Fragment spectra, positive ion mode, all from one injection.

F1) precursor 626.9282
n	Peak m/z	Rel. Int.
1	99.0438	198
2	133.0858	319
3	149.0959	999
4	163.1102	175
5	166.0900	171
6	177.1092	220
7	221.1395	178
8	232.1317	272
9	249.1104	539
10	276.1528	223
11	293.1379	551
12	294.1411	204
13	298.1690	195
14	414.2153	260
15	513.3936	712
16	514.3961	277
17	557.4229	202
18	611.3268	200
By mass alone: 133.0858 C6H13O3+. Elutes at 739 s.

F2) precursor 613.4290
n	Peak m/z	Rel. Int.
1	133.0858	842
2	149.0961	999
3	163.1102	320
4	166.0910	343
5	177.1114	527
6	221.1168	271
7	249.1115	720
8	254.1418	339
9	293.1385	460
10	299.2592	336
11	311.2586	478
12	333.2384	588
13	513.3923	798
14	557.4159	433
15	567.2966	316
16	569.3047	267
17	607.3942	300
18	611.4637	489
By mass alone: 149.0961 C10H13O+, 133.0858 C6H13O3+. Elutes at 741 s.

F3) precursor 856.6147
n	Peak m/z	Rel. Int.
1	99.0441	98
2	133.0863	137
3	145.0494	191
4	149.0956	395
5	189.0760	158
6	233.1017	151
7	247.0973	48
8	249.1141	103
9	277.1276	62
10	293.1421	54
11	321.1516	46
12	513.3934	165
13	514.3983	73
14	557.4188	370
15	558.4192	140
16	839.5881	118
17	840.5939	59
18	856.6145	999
Losses from the precursor: NH3 to 839.5881. By mass alone: 133.0863 C6H13O3+, 99.0441 C5H7O2+. Elutes at 751 s.

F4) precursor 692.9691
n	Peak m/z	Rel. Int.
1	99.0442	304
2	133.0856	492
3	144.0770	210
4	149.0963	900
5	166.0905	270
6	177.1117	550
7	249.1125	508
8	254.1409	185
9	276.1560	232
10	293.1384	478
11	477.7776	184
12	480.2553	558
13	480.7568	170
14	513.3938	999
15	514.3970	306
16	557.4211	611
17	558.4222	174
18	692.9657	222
By mass alone: 149.0963 C10H13O+, 99.0442 C5H7O2+. Elutes at 735 s.

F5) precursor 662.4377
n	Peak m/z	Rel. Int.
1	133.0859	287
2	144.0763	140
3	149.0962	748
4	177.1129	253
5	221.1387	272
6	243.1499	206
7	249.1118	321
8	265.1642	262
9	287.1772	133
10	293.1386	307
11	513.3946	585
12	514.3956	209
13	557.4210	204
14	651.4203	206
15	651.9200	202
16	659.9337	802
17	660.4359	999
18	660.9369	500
By mass alone: 149.0962 C10H13O+, 144.0763 C5H10N3O2+, 133.0859 C6H13O3+. Elutes at 735 s.

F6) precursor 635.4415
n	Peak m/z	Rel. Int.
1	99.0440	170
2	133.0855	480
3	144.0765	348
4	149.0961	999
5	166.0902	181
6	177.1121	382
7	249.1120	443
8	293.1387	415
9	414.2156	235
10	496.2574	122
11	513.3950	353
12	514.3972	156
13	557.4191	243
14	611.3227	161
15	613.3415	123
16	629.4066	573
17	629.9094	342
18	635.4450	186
By mass alone: 149.0961 C10H13O+, 99.0440 C5H7O2+. Elutes at 738 s.

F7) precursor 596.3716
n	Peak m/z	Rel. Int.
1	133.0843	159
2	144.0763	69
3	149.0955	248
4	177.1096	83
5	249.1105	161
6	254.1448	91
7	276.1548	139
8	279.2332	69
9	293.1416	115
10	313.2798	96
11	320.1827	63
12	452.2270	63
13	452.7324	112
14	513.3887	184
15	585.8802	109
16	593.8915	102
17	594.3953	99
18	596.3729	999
By mass alone: 144.0763 C5H10N3O2+. Elutes at 740 s.

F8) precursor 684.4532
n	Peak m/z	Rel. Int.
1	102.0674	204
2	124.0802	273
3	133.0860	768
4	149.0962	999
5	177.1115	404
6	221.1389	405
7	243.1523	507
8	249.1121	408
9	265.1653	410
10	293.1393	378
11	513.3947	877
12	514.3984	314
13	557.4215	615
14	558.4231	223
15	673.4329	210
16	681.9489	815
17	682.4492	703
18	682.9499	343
By mass alone: 149.0962 C10H13O+, 133.0860 C6H13O3+. Elutes at 733 s.

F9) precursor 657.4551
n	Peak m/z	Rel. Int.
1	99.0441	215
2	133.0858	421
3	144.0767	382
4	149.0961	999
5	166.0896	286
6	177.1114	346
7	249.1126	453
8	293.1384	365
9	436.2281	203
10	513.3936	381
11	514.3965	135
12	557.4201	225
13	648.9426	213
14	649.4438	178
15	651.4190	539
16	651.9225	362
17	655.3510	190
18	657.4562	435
By mass alone: 149.0961 C10H13O+, 133.0858 C6H13O3+, 99.0441 C5H7O2+. Elutes at 737 s.

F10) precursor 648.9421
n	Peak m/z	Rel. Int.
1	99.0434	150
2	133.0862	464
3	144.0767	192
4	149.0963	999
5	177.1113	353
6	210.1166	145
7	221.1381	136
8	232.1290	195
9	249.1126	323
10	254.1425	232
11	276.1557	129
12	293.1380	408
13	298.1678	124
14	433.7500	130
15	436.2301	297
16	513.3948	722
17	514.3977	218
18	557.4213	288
By mass alone: 149.0963 C10H13O+, 133.0862 C6H13O3+. Elutes at 736 s.

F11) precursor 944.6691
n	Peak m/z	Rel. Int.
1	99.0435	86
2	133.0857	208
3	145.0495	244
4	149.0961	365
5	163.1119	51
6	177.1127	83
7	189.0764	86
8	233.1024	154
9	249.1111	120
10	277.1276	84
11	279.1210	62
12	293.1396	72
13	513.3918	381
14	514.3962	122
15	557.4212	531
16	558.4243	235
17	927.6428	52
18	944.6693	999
By mass alone: 163.1119 C11H15O+, 149.0961 C10H13O+. Elutes at 748 s.

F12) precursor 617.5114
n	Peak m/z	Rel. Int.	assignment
1	107.0843	37
2	109.1019	44	C8H13+
3	133.1001	34	C10H13+
4	151.1471	75	C11H19+
5	161.1271	41
6	283.2612	75	C18H35O2+
7	284.2680	33
8	293.2495	127
9	297.2795	189	C19H37O2+
10	305.2413	45
11	319.2644	35	C21H35O2+
12	321.2405	253
13	322.2420	46
14	323.2584	83	C20H35O3+
15	600.4959	34
16	614.4840	88
17	615.4968	92
18	617.5101	999	C37H70NaO5+ precursor
Likely formula C37H70O5 ([M+Na]+, ion C37H70NaO5+). Another ion of the same compound would help confirm this. Confidence 0.79. Elutes at 752 s.

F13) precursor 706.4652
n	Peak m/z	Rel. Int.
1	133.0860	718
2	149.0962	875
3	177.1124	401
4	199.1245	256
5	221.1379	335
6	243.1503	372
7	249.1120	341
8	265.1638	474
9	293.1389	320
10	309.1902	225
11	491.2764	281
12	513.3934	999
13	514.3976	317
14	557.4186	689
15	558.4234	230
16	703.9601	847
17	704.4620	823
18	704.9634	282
By mass alone: 149.0962 C10H13O+, 133.0860 C6H13O3+. Elutes at 731 s.

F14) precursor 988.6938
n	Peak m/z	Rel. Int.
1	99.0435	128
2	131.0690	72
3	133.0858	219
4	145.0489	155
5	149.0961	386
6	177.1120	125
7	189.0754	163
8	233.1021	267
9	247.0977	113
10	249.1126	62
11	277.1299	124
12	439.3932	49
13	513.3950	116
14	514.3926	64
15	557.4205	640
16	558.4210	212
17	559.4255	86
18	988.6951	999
By mass alone: 149.0961 C10H13O+, 133.0858 C6H13O3+. Elutes at 747 s.

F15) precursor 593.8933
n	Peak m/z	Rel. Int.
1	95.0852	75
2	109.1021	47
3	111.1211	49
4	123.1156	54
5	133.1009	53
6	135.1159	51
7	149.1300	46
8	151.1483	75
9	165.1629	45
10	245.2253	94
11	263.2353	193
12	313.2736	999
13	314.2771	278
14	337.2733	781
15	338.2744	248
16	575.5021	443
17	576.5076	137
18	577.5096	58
By mass alone: 151.1483 C11H19+, 135.1159 C10H15+, 133.1009 C10H13+, 95.0852 C7H11+. Elutes at 743 s.

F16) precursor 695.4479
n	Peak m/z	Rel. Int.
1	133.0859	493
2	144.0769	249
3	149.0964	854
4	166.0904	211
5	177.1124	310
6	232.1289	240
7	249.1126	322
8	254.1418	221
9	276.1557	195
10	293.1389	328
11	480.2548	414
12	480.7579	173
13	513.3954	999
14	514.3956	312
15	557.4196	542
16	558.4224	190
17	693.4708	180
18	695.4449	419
By mass alone: 149.0964 C10H13O+, 133.0859 C6H13O3+. Elutes at 734 s.

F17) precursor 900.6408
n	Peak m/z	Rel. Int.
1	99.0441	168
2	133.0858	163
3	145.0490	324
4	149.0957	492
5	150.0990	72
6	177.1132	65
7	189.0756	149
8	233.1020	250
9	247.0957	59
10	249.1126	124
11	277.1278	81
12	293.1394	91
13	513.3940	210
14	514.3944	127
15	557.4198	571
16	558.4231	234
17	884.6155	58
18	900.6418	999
By mass alone: 133.0858 C6H13O3+, 99.0441 C5H7O2+. Elutes at 750 s.

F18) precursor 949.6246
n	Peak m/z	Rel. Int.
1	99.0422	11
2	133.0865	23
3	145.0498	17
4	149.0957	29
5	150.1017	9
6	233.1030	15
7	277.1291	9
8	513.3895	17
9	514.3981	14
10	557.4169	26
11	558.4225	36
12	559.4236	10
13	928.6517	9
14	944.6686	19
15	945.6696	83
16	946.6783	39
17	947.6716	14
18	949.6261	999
By mass alone: 133.0865 C6H13O3+. Elutes at 748 s.

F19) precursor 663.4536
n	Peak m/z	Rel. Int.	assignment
1	101.0703	106
2	149.0931	88
3	264.2679	135
4	302.0847	128
5	307.1082	94	C16H20O4P+
6	383.1371	354
7	439.2013	877	C26H32O4P+
8	440.2044	229
9	441.2073	103
10	495.2652	883	C30H40O4P+
11	496.2664	437
12	497.2746	96
13	551.3286	179	C34H48O4P+
14	607.3898	524	C38H56O4P+ (C4H8 lost)
15	608.3954	139
16	660.4841	128
17	661.4987	122
18	663.4515	999	C42H64O4P+ precursor
Likely Tris(2,4-di-tert-butylphenyl)phosphate, CC(C)(C)c1ccc(OP(=O)(Oc2ccc(C(C)(C)C)cc2C(C)(C)C)Oc2ccc(C(C)(C)C)cc2C(C)(C)C)c(C(C)(C)C)c1 (C42H63O4P, [M+H]+). Class: Organic phosphoric acids and derivatives. Confidence 0.80. Elutes at 745 s.
Chance of each structure for C42H63O4P [M+H]+: Tris(2,4-di-tert-butylphenyl)phosphate, CC(C)(C)c1ccc(OP(=O)(Oc2ccc(C(C)(C)C)cc2C(C)(C)C)Oc2ccc(C(C)(C)C)cc2C(C)(C)C)c(C(C)(C)C)c1 0.80 | other 0.20

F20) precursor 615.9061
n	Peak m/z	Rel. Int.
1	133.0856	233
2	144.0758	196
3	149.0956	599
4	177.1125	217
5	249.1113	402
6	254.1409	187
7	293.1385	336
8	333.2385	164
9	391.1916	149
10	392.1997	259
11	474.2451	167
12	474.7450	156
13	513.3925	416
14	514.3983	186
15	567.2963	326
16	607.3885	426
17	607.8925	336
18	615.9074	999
By mass alone: 144.0758 C5H10N3O2+. Elutes at 739 s.

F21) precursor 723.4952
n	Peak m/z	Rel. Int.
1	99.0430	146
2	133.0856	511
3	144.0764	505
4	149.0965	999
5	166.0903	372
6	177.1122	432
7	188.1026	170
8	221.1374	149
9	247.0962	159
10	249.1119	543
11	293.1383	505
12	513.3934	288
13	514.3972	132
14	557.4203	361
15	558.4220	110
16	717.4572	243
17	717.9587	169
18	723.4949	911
By mass alone: 149.0965 C10H13O+, 144.0764 C5H10N3O2+. Elutes at 732 s.

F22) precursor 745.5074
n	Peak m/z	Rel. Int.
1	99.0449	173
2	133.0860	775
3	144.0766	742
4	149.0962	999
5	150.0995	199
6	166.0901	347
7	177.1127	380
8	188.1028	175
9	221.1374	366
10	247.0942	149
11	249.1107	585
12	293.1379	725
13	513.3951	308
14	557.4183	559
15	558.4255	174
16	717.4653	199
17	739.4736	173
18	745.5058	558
By mass alone: 149.0962 C10H13O+, 133.0860 C6H13O3+. Elutes at 732 s.

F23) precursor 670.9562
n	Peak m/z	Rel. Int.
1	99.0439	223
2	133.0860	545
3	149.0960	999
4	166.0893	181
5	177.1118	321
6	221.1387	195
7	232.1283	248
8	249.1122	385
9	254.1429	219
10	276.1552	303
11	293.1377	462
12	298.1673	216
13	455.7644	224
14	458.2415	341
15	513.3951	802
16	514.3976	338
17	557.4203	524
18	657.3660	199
By mass alone: 149.0960 C10H13O+, 133.0860 C6H13O3+. Elutes at 736 s.

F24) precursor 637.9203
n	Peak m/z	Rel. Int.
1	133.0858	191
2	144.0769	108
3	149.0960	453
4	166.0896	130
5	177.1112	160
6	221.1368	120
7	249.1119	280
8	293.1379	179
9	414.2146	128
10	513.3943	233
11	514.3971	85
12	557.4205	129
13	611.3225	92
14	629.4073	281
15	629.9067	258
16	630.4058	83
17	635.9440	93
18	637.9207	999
By mass alone: 149.0960 C10H13O+, 133.0858 C6H13O3+. Elutes at 737 s.

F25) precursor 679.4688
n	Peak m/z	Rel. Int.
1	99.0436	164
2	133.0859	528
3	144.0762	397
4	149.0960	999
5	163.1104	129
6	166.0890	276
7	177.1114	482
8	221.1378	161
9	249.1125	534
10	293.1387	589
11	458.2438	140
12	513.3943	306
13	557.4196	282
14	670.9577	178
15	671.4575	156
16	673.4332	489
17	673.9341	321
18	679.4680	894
By mass alone: 149.0960 C10H13O+, 144.0762 C5H10N3O2+, 133.0859 C6H13O3+. Elutes at 735 s.

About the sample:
Species: Homo sapiens
MS platform: maXis
Study design: Fecal samples from people with cystic fibrosis were profiled by LC-MS for GNPS analysis.
Material: feces
Clinical group: cystic fibrosis
Title: CF Fecal study
